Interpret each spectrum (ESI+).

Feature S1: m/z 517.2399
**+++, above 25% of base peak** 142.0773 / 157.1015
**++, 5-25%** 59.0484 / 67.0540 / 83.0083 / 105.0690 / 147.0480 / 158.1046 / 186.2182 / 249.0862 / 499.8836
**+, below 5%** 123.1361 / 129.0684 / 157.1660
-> Ion C26H38NaO9+, likely [M+Na]+ of C26H38O9; structure open. Class: Prenol lipids. This ion alone may not settle the call. Eluted at 165 s.
Peak formulas, by exact mass: 249.0862 = C15H14NaO2+; 157.1015 = C12H13+; 142.0773 = C11H10+•; 105.0690 = C8H9+; 67.0540 = C5H7+; 59.0484 = C3H7O+

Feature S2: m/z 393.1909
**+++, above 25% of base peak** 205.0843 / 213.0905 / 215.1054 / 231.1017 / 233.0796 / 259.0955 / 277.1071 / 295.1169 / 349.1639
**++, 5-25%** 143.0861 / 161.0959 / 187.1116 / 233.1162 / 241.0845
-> Ion C21H29O7+, likely [M+H]+ of C21H28O7; structure open. Eluted at 167 s.
Peak formulas, by exact mass: 349.1639 = C19H25O6+ loss of C2H4O; 295.1169 = C15H19O6+ loss of C6H10O; 277.1071 = C15H17O5+; 259.0955 = C15H15O4+; 233.1162 = C14H17O3+; 233.0796 = C13H13O4+; 231.1017 = C14H15O3+; 215.1054 = C14H15O2+; 213.0905 = C14H13O2+; 205.0843 = C12H13O3+; 187.1116 = C13H15O+; 161.0959 = C11H13O+; 143.0861 = C11H11+

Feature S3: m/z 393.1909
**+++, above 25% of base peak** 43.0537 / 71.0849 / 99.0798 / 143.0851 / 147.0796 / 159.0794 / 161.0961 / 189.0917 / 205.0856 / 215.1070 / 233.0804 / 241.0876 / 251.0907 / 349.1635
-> Tentative composition C21H29O7+. Eluted at 167 s.
Structure candidates for C21H28O7 [M+H]+, most likely first: C=C1C(=O)OC2C=C(CO)CCC=C(C=O)C(OC)C(OC(=O)C(C)CC)C12 (43%); none of these (57%)
Peak formulas, by exact mass: 349.1635 = C19H25O6+ loss of C2H4O; 251.0907 = C13H15O5+; 233.0804 = C13H13O4+; 215.1070 = C14H15O2+; 205.0856 = C12H13O3+; 189.0917 = C12H13O2+; 161.0961 = C11H13O+; 159.0794 = C11H11O+; 147.0796 = C10H11O+; 143.0851 = C11H11+; 99.0798 = C6H11O+; 71.0849 = C5H11+; 43.0537 = C3H7+

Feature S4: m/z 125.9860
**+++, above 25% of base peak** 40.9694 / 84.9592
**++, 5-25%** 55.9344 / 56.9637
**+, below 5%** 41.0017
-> Reads as inorganic or metal-containing ion. Eluted at 168 s.

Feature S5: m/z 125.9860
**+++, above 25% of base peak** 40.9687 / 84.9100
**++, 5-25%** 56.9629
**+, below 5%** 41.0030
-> Reads as inorganic or metal-containing ion. A better scan would help confirm this. Eluted at 168 s.

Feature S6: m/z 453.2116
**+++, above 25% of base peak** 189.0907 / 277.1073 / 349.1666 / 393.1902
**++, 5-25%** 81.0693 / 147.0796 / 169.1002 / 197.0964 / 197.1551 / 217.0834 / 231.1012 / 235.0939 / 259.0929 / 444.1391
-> Ion C23H33O9+, likely [M+H]+ of C23H32O9; structure open. A better scan would help confirm this. Eluted at 169 s.
Peak formulas, by exact mass: 393.1902 = C21H29O7+ loss of C2H4O2; 277.1073 = C15H17O5+; 231.1012 = C14H15O3+; 197.0964 = C14H13O+; 189.0907 = C12H13O2+; 169.1002 = C13H13+; 147.0796 = C10H11O+; 81.0693 = C6H9+

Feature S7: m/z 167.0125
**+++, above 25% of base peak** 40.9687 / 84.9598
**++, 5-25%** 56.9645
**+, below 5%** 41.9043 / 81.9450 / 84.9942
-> Reads as inorganic or metal-containing ion. Eluted at 170 s.

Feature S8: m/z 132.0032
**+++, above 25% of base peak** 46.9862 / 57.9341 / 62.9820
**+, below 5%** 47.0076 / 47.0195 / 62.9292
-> Reads as inorganic or metal-containing ion. A better scan would help confirm this. Eluted at 171 s.

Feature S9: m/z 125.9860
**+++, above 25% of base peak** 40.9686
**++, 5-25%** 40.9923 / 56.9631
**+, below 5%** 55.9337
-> Reads as inorganic or metal-containing ion. A better scan would help confirm this. Eluted at 172 s.

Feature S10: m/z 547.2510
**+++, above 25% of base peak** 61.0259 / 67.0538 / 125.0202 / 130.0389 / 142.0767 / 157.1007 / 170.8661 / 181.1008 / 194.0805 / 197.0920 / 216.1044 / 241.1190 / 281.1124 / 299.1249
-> Ion C27H40NaO10+, likely [M+Na]+ of C27H40O10; structure open. A better scan would help confirm this. Eluted at 173 s.
Peak formulas, by exact mass: 281.1124 = C16H18NaO3+; 241.1190 = C14H18NaO2+; 197.0920 = C12H14NaO+; 181.1008 = C14H13+; 157.1007 = C12H13+; 142.0767 = C11H10+•; 130.0389 = C7H7NaO+•; 125.0202 = C4H6NaO3+; 67.0538 = C5H7+

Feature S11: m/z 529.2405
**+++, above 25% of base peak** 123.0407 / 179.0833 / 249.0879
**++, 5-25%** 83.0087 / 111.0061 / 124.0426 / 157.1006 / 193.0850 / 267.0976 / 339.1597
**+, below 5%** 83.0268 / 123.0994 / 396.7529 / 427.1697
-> Tentative composition C27H38NaO9+. Eluted at 173 s.
Structure candidates for C27H38O9 [M+Na]+, most likely first: CC=C(C)C(=O)OC1C=C(C)C2C3OC(=O)C(C)(O)C3C(OC(=O)C(C)CC)CC(C)(OC(C)=O)C12 (21%); none of these (79%)
Peak formulas, by exact mass: 339.1597 = C21H23O4+; 267.0976 = C15H16NaO3+; 249.0879 = C15H14NaO2+; 193.0850 = C11H13O3+; 157.1006 = C12H13+; 123.0407 = C5H8NaO2+; 111.0061 = C3H4NaO3+

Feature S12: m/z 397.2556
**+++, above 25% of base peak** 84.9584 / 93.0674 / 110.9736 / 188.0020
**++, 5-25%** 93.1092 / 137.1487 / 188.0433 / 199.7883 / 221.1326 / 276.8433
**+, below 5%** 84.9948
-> Tentative composition C22H37O6+. A better scan would help confirm this. Much of the strong signal is not assigned to this ion. Eluted at 174 s.

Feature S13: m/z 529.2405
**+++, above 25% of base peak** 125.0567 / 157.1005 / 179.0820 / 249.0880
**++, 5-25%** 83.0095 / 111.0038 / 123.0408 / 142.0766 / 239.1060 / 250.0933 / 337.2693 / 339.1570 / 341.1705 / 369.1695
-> Tentative composition C27H38NaO9+. Eluted at 176 s.
Structure candidates for C27H38O9 [M+Na]+, most likely first: CC=C(C)C(=O)OC1C=C(C)C2C3OC(=O)C(C)(O)C3C(OC(=O)C(C)CC)CC(C)(OC(C)=O)C12 (9%); CC=C(C)C(=O)OC1CC2C(=C1C)C1OC(=O)C(C)(O)C1C(OC(=O)C(C)CC)CC2(C)OC(C)=O (4%); none of these (87%)
Peak formulas, by exact mass: 369.1695 = C22H25O5+; 341.1705 = C19H26NaO4+; 249.0880 = C15H14NaO2+; 239.1060 = C16H15O2+; 157.1005 = C12H13+; 142.0766 = C11H10+•; 125.0567 = C5H10NaO2+; 123.0408 = C5H8NaO2+; 111.0038 = C3H4NaO3+; 83.0095 = C2H4NaO2+

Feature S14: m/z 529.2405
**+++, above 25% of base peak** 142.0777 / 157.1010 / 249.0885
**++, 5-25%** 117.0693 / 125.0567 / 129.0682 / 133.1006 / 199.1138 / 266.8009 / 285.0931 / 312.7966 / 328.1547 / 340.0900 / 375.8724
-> Ion C27H38NaO9+, likely [M+Na]+ of C27H38O9; structure open. A better scan would help confirm this. Eluted at 176 s.
Structure candidates for C27H38O9 [M+Na]+, most likely first: CC=C(C)C(=O)OC1C=C(C)C2C3OC(=O)C(C)(O)C3C(OC(=O)C(C)CC)CC(C)(OC(C)=O)C12 (10%); CC=C(C)C(=O)OC1CC2C(=C1C)C1OC(=O)C(C)(O)C1C(OC(=O)C(C)CC)CC2(C)OC(C)=O (4%); none of these (86%)
Peak formulas, by exact mass: 285.0931 = C11H18NaO7+; 157.1010 = C12H13+; 142.0777 = C11H10+•; 133.1006 = C10H13+; 125.0567 = C5H10NaO2+; 117.0693 = C9H9+

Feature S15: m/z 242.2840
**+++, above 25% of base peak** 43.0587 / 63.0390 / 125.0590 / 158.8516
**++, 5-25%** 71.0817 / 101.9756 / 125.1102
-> The ion is C16H36N+. Much of the strong signal is not assigned to this ion. Eluted at 177 s.

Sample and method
Organism or sample type: Thapsia garganica
Preparation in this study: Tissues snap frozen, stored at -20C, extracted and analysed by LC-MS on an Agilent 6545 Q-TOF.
Study: Thapsia Chemical Defense
